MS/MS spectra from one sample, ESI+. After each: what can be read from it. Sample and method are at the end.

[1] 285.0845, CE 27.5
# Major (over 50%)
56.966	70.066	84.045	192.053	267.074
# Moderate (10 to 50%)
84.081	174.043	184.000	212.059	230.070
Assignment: Mass differences fit H2O to 267.074. Fragments with one fitting formula: 84.081 C5H10N+.

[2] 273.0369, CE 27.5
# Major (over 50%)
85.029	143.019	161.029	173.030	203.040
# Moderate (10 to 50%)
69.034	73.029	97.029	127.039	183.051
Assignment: Fragments with one fitting formula: 127.039 C6H7O3+, 97.029 C5H5O2+.

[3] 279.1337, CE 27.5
# Major (over 50%)
116.071 [C5H10NO2+]	136.076 [C8H10NO+]
# Moderate (10 to 50%)
70.066 [C4H8N+]	91.055 [C7H7+]	116.986	119.049 [C8H7O+]	149.023 [C8H5O3+]	177.007	279.135 [precursor]
# Minor (up to 10%)
134.996
Assignment: Tentatively tyrosyl-proline, NC(Cc1ccc(O)cc1)C(=O)N1CCCC1C(=O)O or a related isomer (C14H18N2O4, [M+H]+). (p = 0.66).
Chance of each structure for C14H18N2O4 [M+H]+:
  tyrosyl-proline, NC(Cc1ccc(O)cc1)C(=O)N1CCCC1C(=O)O 66%
  not listed 34%

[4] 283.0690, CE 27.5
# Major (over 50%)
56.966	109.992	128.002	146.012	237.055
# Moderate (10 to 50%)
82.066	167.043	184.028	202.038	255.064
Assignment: Fragments with one fitting formula: 82.066 C5H8N+.

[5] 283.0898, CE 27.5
# Major (over 50%)
167.043 [C5H8N2NaO3+]	168.027 [C5H7NNaO4+]
# Moderate (10 to 50%)
138.053 [C5H9NNaO2+]	185.053 [C5H10N2NaO4+]	265.081 [C10H14N2NaO5+]	283.090 [precursor]
# Minor (up to 10%)
69.034 [C4H5O+]	81.034 [C5H5O+]	99.045 [C5H7O2+]	130.035
Assignment: Ion C10H16N2NaO6+, likely [M+Na]+ of C10H16N2O6; structure open. (p = 0.72).
Chance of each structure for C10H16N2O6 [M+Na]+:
  CC1(O)CN(C2CC(O)C(CO)O2)C(=O)NC1=O 13%
  not listed 87%

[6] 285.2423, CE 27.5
# Major (over 50%)
57.071 [C4H9+]	285.242 [precursor]
# Moderate (10 to 50%)
57.034 [C3H5O+]	67.055 [C5H7+]	69.071 [C5H9+]	71.086 [C5H11+]	81.071 [C6H9+]	85.102 [C6H13+]	95.086 [C7H11+]	109.102 [C8H13+]
Assignment: Tentatively the lipid MG 14:0 (C17H34O4, [M+H-H2O]+). (p = 0.66).

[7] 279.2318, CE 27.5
# Major (over 50%)
67.055 [C5H7+]	81.071 [C6H9+]	95.086 [C7H11+]	149.023	279.231 [precursor]
# Moderate (10 to 50%)
71.086 [C5H11+]	79.055 [C6H7+]	91.055 [C7H7+]	109.102 [C8H13+]	113.096 [C7H13O+]
Assignment: Tentatively the lipid FA 18:2;O (C18H32O3, [M+H-H2O]+). (p = 0.53).

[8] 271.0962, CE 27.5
# Major (over 50%)
107.050 [C7H7O+]
# Minor (up to 10%)
67.055 [C5H7+]	81.070 [C6H9+]	95.086	165.055 [C9H9O3+]
Assignment: Ion C16H15O4+, likely [M+H]+ of C16H14O4; structure open. (p = 0.82).

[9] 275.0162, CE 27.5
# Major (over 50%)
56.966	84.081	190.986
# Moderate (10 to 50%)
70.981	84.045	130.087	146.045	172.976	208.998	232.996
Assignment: Fragments with one fitting formula: 146.045 C5H8NO4+.

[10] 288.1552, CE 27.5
# Major (over 50%)
70.066 [C4H8N+]	84.081 [C5H10N+]	125.107 [C7H13N2+]	126.092 [C7H12NO+]	143.118 [C7H15N2O+]	270.145 [C12H20N3O4+]	288.156 [precursor]
# Moderate (10 to 50%)
74.024 [C2H4NO2+]	108.081 [C7H10N+]	146.045 [C5H8NO4+]
Assignment: Ion C12H22N3O5+, likely [M+H]+ of C12H21N3O5; structure open. (p = 0.82).

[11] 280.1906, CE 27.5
# Major (over 50%)
79.055 [C6H7+]	93.070 [C7H9+]	280.191 [precursor]
# Moderate (10 to 50%)
67.055 [C5H7+]	81.071 [C6H9+]	91.055 [C7H7+]	109.065 [C7H9O+]	118.086 [C5H12NO2+]	145.101 [C11H13+]	192.138 [C12H18NO+]
Assignment: Ion C16H26NO3+, likely [M+H]+ of C16H25NO3; structure open. (p = 0.80).

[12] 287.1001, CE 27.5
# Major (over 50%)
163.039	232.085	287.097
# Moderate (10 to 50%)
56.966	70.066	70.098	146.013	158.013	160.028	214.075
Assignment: Not annotated.

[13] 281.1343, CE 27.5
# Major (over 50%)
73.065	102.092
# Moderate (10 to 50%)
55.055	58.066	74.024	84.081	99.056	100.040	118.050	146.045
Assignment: Fragments with one fitting formula: 146.045 C5H8NO4+, 118.050 C4H8NO3+, 102.092 C5H12NO+, 100.040 C4H6NO2+, 99.056 C4H7N2O+.

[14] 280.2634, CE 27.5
# Major (over 50%)
280.263 [precursor]
# Moderate (10 to 50%)
55.055 [C4H7+]	67.055 [C5H7+]	69.071 [C5H9+]	79.055 [C6H7+]	81.071 [C6H9+]	95.086 [C7H11+]
# Minor (up to 10%)
82.066 [C5H8N+]	91.055 [C7H7+]	250.253 [C17H32N+]
Assignment: Tentatively the lipid SPB 18:2;O2 (C18H35NO2, [M+H-H2O]+). (p = 0.66).

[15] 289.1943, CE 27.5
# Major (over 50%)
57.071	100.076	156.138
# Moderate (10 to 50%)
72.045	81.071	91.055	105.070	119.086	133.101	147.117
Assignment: Fragments with one fitting formula: 156.138 C9H18NO+, 147.117 C11H15+, 133.101 C10H13+, 119.086 C9H11+, 105.070 C8H9+, 100.076 C5H10NO+, 91.055 C7H7+.

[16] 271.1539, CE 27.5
# Major (over 50%)
67.055 [C5H7+]	81.034 [C5H5O+]	81.071 [C6H9+]	91.055 [C7H7+]	93.070 [C7H9+]	95.086 [C7H11+]	105.070 [C8H9+]	147.117 [C11H15+]	165.127 [C11H17O+]
# Moderate (10 to 50%)
79.055 [C6H7+]
Assignment: Ion C14H23O5+, likely [M+H]+ of C14H22O5; structure open. (p = 0.82).

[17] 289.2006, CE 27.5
# Major (over 50%)
81.071 [C6H9+]	93.070 [C7H9+]	95.086 [C7H11+]	161.133 [C12H17+]
# Moderate (10 to 50%)
84.045	105.070 [C8H9+]	107.086 [C8H11+]	109.102 [C8H13+]	119.086 [C9H11+]	271.191 [C15H27O4+]
Assignment: Ion C15H29O5+, likely [M+H]+ of C15H28O5; structure open. (p = 0.82).

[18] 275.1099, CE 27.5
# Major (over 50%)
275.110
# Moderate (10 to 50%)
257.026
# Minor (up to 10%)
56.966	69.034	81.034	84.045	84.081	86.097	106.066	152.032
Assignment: No annotation.

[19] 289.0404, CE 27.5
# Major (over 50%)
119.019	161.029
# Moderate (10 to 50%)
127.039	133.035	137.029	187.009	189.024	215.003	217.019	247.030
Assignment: Mass differences fit C2H2O to 247.030.

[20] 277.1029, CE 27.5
# Major (over 50%)
74.024 [C2H4NO2+]	99.056 [C4H7N2O+]	115.039 [C5H7O3+]	132.065 [C5H10NO3+]	146.045 [C5H8NO4+]
# Moderate (10 to 50%)
69.071 [C5H9+]	84.045 [C4H6NO+]	97.065 [C6H9O+]	100.040 [C4H6NO2+]	163.071 [C5H11N2O4+]
Assignment: Ion C10H17N2O7+, likely [M+H]+ of C10H16N2O7; structure open. (p = 0.77).

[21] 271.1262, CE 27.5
# Major (over 50%)
168.027 [C5H7NNaO4+]	271.126 [precursor]
# Moderate (10 to 50%)
126.089 [C5H13NNaO+]	253.116 [C10H18N2NaO4+]
# Minor (up to 10%)
56.966	81.034 [C5H5O+]	110.072	140.033 [C4H7NNaO3+]	163.039	236.089
Assignment: Ion formula probably C10H20N2NaO5+. (p = 0.76).

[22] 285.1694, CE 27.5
# Major (over 50%)
81.034 [C5H5O+]
# Moderate (10 to 50%)
81.071 [C6H9+]	83.086 [C6H11+]	91.055 [C7H7+]	95.050 [C6H7O+]	105.070 [C8H9+]	119.086 [C9H11+]	157.101 [C12H13+]	175.112 [C12H15O+]	193.122 [C12H17O2+]
Assignment: Ion C15H25O5+, likely [M+H]+ of C15H24O5; structure open. Likely class: Fatty Acyls. (p = 0.72).
Chance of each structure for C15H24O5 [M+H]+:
  O=C(CCCCCCCc1ccco1)OCC(O)CO (in silico) 11%
  CCC=CCC1C(=O)CCC1CC(=O)OCC(O)CO 10%
  not listed 79%

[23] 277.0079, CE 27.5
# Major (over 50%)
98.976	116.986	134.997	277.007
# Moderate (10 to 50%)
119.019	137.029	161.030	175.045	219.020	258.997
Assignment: Mass differences fit H2O to 258.997.

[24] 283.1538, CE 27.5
# Major (over 50%)
135.117 [C10H15+]	163.112 [C11H15O+]	227.128 [C12H19O4+]
# Moderate (10 to 50%)
79.055 [C6H7+]	81.071 [C6H9+]	93.070 [C7H9+]	95.086 [C7H11+]	107.086 [C8H11+]	145.101 [C11H13+]	283.154 [precursor]
Assignment: Ion C15H23O5+, likely [M+H]+ of C15H22O5; structure open. (p = 0.81).

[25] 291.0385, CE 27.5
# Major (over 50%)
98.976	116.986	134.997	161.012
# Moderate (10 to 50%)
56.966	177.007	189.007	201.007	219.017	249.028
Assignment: Reads as calcium adduct ion (CaC9H15O8+). (p = 0.57).

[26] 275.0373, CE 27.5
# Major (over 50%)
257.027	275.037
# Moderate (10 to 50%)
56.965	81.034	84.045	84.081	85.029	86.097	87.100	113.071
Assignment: Mass differences fit H2O to 257.027. Fragments with one fitting formula: 85.029 C4H5O2+.

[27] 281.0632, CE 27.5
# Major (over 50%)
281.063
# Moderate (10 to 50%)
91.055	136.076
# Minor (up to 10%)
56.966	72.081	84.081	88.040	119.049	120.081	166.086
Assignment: Fragments with one fitting formula: 91.055 C7H7+, 88.040 C3H6NO2+.

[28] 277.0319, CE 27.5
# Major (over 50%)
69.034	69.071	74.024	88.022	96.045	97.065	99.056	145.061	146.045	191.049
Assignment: Fragments with one fitting formula: 146.045 C5H8NO4+, 145.061 C5H9N2O3+, 99.056 C4H7N2O+, 96.045 C5H6NO+.

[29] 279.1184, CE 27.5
# Major (over 50%)
72.045 [C3H6NO+]	74.061 [C3H8NO+]	84.045 [C4H6NO+]	116.071 [C5H10NO2+]	117.055 [C5H9O3+]	130.050 [C5H8NO3+]	134.081 [C5H12NO3+]	146.045 [C5H8NO4+]	163.071 [C5H11N2O4+]
# Moderate (10 to 50%)
74.024 [C2H4NO2+]
Assignment: Ion formula probably C10H19N2O7+. (p = 0.54).

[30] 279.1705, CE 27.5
# Major (over 50%)
120.081 [C8H10N+]
# Moderate (10 to 50%)
86.097 [C5H12N+]
# Minor (up to 10%)
103.055 [C8H7+]	149.023 [C8H5O3+]
Assignment: Tentatively H-Phe-Leu-OH, CC(C)CC(NC(=O)C(N)Cc1ccccc1)C(=O)O or a related isomer (C15H22N2O3, [M+H]+). (p = 0.54).

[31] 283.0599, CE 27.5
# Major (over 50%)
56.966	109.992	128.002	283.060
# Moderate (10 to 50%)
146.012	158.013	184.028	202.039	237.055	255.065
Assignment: Mass differences fit CO to 255.065, CH2O2 to 237.055.

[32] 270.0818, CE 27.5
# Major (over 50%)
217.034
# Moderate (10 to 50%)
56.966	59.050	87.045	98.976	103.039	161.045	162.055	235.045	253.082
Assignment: Mass differences fit H2O + NH3 to 235.045. Fragments with one fitting formula: 161.045 C6H9O5+, 103.039 C4H7O3+, 87.045 C4H7O2+.

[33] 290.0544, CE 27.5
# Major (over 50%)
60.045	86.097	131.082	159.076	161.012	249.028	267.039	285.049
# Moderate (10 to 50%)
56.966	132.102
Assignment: Mass differences fit C5H7NO3 to 161.012. Fragments with one fitting formula: 159.076 C6H11N2O3+, 132.102 C6H14NO2+, 131.082 C5H11N2O2+.

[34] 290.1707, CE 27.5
# Major (over 50%)
128.107 [C7H14NO+]
# Moderate (10 to 50%)
69.071 [C5H9+]	84.045 [C4H6NO+]	84.081 [C5H10N+]	86.097 [C5H12N+]	145.134 [C7H17N2O+]	150.092 [C9H12NO+]	209.129 [C11H17N2O2+]	272.161 [C12H22N3O4+]	290.170 [precursor]
Assignment: Ion C12H24N3O5+, likely [M+H]+ of C12H23N3O5; structure open. (p = 0.78).

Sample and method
Source given for the study: Hemerocallis fulva
Mass spectrometer: Q Exactive
Dataset: Reference metabolome of Hemerocallis fulva, several tissues, redundant spectra removed
